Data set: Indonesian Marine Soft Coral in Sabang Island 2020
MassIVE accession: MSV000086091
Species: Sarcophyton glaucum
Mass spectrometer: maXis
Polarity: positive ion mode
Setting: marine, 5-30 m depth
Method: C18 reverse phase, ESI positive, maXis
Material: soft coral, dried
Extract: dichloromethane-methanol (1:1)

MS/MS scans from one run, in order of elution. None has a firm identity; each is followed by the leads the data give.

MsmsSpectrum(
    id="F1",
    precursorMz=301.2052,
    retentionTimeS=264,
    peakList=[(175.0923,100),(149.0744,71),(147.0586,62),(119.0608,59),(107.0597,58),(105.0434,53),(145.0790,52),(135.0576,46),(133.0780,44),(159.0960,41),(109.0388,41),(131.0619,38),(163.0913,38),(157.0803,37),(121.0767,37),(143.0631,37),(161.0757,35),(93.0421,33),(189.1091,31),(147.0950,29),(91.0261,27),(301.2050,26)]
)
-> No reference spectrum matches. No confident formula.

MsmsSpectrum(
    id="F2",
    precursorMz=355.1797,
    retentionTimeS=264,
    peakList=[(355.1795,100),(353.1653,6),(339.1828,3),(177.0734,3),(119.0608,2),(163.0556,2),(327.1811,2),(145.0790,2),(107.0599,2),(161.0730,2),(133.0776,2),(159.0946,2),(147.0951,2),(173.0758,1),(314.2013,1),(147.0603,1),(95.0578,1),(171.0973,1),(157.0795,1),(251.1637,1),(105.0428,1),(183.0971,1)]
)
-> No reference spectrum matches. No confident formula. Small ions: 119.0608 C7H7N2+, 107.0599 C6H7N2+.

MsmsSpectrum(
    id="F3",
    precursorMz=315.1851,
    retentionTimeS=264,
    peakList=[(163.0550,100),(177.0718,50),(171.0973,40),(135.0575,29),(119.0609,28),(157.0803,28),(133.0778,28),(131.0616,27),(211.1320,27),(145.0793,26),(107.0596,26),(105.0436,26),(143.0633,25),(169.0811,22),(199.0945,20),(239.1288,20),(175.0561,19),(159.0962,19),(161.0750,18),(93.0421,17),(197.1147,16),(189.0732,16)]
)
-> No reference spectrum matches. No confident formula. Small ions: 119.0609 C7H7N2+.

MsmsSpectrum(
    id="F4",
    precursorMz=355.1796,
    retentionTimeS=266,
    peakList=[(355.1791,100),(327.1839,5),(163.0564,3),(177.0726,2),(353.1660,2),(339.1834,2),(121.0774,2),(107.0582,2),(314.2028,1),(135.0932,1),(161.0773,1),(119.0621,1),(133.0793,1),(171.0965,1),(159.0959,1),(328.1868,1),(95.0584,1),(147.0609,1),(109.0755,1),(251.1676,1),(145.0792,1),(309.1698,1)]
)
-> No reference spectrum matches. No confident formula. Precursor loses CO to 327.1839. Small ions: 109.0755 C6H9N2+.

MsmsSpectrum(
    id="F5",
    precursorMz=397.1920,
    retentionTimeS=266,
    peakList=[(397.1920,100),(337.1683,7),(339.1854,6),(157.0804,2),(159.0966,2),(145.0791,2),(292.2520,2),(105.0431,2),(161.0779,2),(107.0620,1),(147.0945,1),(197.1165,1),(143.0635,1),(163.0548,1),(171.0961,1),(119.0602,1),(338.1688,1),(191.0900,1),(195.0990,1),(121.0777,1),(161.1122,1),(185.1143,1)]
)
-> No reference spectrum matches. No confident formula. Small ions: 163.0548 C13H7+, 119.0602 C7H7N2+.

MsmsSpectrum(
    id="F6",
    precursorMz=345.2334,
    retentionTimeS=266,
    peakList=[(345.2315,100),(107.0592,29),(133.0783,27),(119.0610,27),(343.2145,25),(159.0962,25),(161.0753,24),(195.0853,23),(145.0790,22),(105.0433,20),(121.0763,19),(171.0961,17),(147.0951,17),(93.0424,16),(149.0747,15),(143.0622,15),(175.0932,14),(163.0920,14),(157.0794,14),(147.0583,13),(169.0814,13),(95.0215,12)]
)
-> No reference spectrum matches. No confident formula.

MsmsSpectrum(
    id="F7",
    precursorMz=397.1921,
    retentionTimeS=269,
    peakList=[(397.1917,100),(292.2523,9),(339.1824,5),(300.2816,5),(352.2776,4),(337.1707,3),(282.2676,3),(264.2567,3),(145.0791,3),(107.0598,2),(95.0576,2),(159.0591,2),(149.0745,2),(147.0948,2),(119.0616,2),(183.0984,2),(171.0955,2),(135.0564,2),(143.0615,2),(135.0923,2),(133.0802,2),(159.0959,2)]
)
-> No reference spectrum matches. No confident formula. Precursor loses C2H4O2 to 337.1707.

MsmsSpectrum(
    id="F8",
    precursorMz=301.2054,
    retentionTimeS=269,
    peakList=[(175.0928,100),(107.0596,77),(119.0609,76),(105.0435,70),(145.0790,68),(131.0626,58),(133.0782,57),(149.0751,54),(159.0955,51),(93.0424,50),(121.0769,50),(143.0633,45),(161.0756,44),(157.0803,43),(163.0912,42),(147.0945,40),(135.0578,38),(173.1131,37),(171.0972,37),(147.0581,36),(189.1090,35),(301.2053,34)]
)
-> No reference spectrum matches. No confident formula.

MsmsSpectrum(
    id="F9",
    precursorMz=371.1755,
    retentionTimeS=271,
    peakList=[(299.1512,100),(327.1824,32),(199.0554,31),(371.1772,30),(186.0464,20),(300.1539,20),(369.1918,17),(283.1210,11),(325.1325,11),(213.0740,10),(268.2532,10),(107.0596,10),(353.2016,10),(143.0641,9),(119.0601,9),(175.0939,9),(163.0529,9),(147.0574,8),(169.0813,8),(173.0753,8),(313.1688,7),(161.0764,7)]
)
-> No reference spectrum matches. No confident formula. Precursor loses C2H6O to 325.1325. Small ions: 119.0601 C7H7N2+.

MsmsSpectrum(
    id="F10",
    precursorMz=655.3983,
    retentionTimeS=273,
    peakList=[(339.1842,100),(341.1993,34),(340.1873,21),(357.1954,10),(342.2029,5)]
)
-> Best ion formula, uncertain: C40H56NaO6+. Some main peaks are unassigned, so the spectrum may be mixed.

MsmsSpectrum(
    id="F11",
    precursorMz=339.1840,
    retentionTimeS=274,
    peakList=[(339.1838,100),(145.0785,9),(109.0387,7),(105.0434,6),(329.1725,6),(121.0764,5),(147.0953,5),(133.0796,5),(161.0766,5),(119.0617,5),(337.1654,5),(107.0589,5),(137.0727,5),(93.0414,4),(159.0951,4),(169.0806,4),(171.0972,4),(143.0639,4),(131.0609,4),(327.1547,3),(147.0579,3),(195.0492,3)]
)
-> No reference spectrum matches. No confident formula.

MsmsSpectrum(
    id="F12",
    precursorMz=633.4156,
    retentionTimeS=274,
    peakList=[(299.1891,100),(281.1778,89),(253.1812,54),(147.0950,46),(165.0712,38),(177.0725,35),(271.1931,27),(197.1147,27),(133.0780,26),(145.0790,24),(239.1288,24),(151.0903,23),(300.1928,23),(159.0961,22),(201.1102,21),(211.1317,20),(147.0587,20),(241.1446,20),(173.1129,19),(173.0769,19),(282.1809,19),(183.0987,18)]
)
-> Composition C40H57O6+; not identified further. Another ion of the same compound would help confirm this. Some main peaks are unassigned, so the spectrum may be mixed.

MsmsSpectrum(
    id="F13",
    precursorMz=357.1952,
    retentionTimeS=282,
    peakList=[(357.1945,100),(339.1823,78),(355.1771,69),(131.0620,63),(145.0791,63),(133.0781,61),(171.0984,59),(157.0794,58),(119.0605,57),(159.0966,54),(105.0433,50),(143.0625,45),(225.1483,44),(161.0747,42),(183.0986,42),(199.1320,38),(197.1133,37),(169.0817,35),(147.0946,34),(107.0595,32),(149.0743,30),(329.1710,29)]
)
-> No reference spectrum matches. Candidate ion formulas, none certain: C17H30N2O4P+, score 0.16. Small ions: 119.0605 C7H7N2+.

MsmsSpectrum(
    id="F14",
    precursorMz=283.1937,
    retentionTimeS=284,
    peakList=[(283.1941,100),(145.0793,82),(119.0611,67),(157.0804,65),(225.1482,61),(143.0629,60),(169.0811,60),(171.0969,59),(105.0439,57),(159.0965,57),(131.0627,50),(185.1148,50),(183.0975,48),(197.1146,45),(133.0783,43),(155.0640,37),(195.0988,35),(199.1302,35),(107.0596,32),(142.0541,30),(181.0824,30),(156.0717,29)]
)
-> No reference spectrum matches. No confident formula.

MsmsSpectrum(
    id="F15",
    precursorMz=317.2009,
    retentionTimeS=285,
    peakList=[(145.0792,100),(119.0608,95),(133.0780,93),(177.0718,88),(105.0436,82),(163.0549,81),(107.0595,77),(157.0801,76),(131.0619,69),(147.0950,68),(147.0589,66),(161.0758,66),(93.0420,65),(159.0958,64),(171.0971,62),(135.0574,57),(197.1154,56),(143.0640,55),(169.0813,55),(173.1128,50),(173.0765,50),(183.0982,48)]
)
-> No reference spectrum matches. No confident formula. Small ions: 119.0608 C7H7N2+.

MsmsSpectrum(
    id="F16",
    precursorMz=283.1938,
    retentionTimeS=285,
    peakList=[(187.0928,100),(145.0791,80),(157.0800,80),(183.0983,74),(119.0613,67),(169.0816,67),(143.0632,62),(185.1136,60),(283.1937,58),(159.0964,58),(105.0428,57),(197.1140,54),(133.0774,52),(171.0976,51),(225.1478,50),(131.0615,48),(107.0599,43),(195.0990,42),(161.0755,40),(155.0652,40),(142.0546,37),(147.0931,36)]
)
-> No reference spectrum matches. No confident formula. Small ions: 107.0599 C6H7N2+.

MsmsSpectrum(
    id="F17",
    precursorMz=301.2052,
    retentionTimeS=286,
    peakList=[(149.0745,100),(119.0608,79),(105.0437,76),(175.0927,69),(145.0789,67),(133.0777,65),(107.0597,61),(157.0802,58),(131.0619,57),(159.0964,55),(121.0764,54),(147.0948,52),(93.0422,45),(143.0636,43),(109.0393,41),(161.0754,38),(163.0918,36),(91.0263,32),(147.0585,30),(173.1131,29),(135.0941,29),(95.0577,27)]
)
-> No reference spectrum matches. No confident formula.

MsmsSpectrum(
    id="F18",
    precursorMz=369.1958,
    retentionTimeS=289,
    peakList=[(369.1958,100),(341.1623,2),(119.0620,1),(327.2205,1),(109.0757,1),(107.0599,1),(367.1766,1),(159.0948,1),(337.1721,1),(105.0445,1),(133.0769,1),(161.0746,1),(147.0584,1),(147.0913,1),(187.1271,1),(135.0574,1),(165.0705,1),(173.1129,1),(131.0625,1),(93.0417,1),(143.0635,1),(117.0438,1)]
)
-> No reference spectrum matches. No confident formula. Small ions: 147.0913 C9H11N2+, 109.0757 C6H9N2+, 107.0599 C6H7N2+, 105.0445 C6H5N2+.

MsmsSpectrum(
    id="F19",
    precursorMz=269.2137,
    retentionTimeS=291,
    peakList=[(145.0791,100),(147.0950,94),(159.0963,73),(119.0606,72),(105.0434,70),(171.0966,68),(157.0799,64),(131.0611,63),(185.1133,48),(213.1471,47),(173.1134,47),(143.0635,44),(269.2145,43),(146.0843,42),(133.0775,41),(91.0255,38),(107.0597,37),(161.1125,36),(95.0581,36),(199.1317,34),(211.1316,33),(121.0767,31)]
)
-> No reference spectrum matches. No confident formula.

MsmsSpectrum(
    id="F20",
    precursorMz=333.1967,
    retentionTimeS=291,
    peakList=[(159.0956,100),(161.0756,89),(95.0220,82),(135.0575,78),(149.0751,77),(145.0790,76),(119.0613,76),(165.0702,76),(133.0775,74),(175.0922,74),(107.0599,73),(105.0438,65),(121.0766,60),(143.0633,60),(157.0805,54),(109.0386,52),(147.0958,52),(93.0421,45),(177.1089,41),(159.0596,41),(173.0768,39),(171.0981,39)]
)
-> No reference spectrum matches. No confident formula. Small ions: 165.0702 C13H9+, 107.0599 C6H7N2+.

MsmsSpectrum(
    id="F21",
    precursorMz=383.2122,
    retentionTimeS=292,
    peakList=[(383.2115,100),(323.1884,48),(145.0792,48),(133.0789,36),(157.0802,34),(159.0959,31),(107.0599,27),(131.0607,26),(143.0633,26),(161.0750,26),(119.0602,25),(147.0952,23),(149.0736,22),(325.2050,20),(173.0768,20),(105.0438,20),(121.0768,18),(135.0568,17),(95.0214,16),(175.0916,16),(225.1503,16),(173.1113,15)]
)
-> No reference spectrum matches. No confident formula. Small ions: 119.0602 C7H7N2+, 107.0599 C6H7N2+.

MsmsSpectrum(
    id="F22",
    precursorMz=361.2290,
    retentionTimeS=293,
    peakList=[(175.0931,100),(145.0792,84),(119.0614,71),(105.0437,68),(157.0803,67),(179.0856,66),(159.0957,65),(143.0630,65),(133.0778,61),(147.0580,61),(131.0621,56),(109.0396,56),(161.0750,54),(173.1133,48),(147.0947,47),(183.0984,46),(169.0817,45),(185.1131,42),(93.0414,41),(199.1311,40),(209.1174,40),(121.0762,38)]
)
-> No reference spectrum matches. No confident formula. Small ions: 109.0396 C5H5N2O+.
